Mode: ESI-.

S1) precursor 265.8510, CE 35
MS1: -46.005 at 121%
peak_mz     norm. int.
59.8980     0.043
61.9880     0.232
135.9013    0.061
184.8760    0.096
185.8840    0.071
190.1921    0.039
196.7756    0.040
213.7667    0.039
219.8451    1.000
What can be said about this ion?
Likely inorganic or metal-containing ion. (p = 0.80). Retention 3.2 min.

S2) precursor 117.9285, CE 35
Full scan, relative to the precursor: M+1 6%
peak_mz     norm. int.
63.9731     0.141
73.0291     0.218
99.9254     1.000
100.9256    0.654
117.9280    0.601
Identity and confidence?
Likely inorganic or metal-containing ion. (p = 0.80). Retention 3.2 min.

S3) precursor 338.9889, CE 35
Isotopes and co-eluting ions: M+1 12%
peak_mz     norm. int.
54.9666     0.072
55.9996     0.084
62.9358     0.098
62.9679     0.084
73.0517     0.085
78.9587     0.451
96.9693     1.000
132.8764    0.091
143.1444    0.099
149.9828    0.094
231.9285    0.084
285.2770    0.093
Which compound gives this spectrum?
Likely formula C6H14O12P2 ([M-H]-, ion C6H13O12P2-). Class: Organooxygen compounds. This scan alone may not settle the call. (p = 0.86). Retention 3.2 min.
Peak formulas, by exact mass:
- 78.9587 O3P-
- 96.9693 H2O4P-
Candidates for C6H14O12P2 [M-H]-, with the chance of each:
- Fosfructose, O=P(O)(O)OCC1OC(O)(COP(=O)(O)O)C(O)C1O 0.25
- 1,6-di-O-phosphono-fructose, O=C(COP(=O)(O)O)C(O)C(O)C(O)COP(=O)(O)O 0.15
- Fructose 2,6-bisphosphate, O=P(O)(O)OCC1OC(CO)(OP(=O)(O)O)C(O)C1O 0.09
- Glucose-1,6-diphosphate, O=P(O)(O)OCC1OC(OP(=O)(O)O)C(O)C(O)C1O 0.09
- O=CC(O)(COP(=O)(O)O)C(O)C(O)COP(=O)(O)O 0.06
- not listed 0.36

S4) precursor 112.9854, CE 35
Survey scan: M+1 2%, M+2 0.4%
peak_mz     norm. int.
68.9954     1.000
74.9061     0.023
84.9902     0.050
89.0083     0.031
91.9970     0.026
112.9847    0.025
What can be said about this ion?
[M-H]- of C2HF3O2; best candidate, uncertain: Trifluoroacetic acid, O=C(O)C(F)(F)F. (p = 0.54). Retention 3.2 min.
Peak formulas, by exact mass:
- 68.9954 CF3- (loss of CO2)
- 84.9902 CF3O- (loss of CO)
- 112.9847 precursor
Candidates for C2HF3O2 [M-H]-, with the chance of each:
- Trifluoroacetic acid, O=C(O)C(F)(F)F 0.54
- not listed 0.46

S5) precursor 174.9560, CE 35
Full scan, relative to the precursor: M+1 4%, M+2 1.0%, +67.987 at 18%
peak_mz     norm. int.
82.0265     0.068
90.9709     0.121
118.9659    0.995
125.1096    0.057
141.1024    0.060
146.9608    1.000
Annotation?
Probably not a sample metabolite as such: calcium adduct ion, CaC3H3O6-. (p = 0.89). Retention 3.2 min.

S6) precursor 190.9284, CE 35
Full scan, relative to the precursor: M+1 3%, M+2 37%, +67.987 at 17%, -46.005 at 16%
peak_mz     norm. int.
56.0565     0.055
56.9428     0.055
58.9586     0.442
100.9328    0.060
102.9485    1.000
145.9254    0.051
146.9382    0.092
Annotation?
Likely inorganic or metal-containing ion. (p = 0.80). Retention 3.2 min.

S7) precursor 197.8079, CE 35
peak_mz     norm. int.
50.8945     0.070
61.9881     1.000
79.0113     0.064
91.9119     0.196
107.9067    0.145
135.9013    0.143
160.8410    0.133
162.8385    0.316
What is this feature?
Likely inorganic or metal-containing ion. This scan alone may not settle the call. (p = 0.78) The spectrum may be mixed. Retention 3.2 min.

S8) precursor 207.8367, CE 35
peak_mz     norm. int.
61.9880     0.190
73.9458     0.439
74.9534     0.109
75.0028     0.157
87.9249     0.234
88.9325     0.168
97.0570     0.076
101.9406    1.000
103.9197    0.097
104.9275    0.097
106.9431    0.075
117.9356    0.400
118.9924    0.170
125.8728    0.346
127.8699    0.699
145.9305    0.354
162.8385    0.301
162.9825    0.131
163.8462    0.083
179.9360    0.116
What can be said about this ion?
Likely inorganic or metal-containing ion. (p = 0.80) The spectrum may be mixed. Retention 3.2 min.

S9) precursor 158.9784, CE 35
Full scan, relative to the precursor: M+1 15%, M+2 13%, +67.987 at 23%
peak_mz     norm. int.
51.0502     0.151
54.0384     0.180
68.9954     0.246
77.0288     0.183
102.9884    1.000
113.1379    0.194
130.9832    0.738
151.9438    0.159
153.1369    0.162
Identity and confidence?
Probably not a sample metabolite as such: magnesium adduct ion, MgC3H3O6-. This scan alone may not settle the call. (p = 0.84). Retention 3.2 min.

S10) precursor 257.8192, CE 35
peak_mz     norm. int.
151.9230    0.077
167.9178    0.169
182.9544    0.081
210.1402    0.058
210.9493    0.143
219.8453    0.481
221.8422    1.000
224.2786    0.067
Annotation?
Likely inorganic or metal-containing ion. (p = 0.80). Retention 3.2 min.

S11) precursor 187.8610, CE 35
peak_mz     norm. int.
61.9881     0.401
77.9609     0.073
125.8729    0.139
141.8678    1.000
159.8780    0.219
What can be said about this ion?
Likely inorganic or metal-containing ion. (p = 0.80). Retention 3.2 min.

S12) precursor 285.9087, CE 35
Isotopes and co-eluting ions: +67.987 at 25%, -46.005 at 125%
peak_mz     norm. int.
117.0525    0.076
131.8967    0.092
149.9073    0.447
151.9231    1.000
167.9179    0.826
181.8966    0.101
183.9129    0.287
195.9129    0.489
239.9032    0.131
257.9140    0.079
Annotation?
Likely inorganic or metal-containing ion. (p = 0.80). Retention 3.2 min.

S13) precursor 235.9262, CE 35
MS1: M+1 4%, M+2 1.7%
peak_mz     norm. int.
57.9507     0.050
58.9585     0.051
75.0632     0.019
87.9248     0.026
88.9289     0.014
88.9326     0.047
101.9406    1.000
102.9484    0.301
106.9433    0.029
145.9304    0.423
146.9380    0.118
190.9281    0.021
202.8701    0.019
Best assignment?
Likely inorganic or metal-containing ion. (p = 0.80). Retention 3.2 min.

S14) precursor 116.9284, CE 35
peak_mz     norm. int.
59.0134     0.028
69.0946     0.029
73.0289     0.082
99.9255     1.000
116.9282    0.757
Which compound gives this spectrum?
Likely inorganic or metal-containing ion. (p = 0.65). Retention 3.2 min.

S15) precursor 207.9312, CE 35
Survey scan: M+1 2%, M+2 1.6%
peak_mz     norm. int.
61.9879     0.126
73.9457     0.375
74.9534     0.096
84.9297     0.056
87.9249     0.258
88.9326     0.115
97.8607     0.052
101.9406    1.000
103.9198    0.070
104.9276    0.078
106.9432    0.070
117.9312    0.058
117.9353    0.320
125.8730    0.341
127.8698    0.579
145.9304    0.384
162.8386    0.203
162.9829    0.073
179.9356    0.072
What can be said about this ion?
Likely inorganic or metal-containing ion. (p = 0.80). Retention 3.2 min.

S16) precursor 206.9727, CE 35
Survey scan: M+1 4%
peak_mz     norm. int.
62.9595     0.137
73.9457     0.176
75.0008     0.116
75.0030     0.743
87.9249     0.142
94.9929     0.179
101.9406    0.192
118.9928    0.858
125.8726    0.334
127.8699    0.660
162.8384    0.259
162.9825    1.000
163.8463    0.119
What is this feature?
Likely inorganic or metal-containing ion. (p = 0.80). Retention 3.2 min.

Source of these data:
Organism: Vibrio cholerae
MS platform: Thermo Fusion Orbitrap
Method: rp neg
Material: bacterial cells
Strain: N16961 background
Sample: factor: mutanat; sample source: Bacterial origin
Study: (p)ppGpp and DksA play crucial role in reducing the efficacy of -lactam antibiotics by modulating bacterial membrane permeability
